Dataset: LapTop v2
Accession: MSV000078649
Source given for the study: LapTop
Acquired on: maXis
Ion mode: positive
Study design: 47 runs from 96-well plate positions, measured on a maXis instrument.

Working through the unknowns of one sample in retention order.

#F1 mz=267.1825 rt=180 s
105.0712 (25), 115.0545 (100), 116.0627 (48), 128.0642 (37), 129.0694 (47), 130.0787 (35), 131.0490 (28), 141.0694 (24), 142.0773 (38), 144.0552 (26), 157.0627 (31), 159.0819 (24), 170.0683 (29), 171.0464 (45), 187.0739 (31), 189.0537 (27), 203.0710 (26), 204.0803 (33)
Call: Ion formula probably C16H24N2Na+. Some main peaks are unassigned, so the spectrum may be mixed.

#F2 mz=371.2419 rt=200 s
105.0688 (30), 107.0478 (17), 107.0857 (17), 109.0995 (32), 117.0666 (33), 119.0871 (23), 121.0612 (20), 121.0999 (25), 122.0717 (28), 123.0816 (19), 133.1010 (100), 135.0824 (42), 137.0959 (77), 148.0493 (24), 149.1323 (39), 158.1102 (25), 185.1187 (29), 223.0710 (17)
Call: Ion formula probably C20H35O6+.

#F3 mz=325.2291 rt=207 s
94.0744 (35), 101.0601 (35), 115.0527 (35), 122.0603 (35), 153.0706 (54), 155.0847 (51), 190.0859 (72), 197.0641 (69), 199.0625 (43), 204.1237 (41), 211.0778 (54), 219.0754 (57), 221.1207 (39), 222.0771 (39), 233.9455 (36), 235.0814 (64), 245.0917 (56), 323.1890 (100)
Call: Ion formula probably C21H29N2O+. This scan alone may not settle the call. Some main peaks are unassigned, so the spectrum may be mixed.

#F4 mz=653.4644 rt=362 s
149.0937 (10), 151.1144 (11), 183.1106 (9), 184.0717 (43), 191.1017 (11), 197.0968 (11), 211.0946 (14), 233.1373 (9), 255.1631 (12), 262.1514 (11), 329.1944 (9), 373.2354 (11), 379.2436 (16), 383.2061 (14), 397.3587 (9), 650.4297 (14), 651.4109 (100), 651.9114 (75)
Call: Ion formula probably C36H66N2O6P+. This scan alone may not settle the call.

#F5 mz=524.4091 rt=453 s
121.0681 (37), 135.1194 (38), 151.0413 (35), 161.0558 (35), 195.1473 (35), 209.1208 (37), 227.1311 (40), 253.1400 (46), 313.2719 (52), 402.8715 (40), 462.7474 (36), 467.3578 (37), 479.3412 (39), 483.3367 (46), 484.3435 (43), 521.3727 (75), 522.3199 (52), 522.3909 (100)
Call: Ion formula probably C27H59NO6P+. This scan alone may not settle the call.

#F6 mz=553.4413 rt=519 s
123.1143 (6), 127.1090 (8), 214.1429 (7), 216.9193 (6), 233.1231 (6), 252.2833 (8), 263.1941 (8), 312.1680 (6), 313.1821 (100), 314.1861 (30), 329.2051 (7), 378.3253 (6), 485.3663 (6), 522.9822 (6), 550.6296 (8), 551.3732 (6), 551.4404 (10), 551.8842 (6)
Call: Ion formula probably C40H57O+. Some main peaks are unassigned, so the spectrum may be mixed.

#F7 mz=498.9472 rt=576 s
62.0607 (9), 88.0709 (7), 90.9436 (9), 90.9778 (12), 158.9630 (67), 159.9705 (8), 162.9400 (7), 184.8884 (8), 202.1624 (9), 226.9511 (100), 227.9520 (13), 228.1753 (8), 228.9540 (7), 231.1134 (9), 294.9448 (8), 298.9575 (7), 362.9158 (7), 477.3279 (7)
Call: Likely inorganic or metal-containing ion.
